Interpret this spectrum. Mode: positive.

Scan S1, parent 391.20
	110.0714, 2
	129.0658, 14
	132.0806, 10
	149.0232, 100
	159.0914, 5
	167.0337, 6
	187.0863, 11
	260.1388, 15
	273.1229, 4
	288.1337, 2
Small ions: 159.0914 C10H11N2+, 132.0806 C9H10N+, 129.0658 C5H9N2O2+. Formula: undetermined. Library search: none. tR 133 s.

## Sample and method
The study covers: Homo sapiens, Felis catus
Acquired on: qExactive
This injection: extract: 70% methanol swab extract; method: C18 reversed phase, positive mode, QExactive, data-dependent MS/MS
Title: Fermentation Festival Samples GNPS
Tags: Fermentation
MassIVE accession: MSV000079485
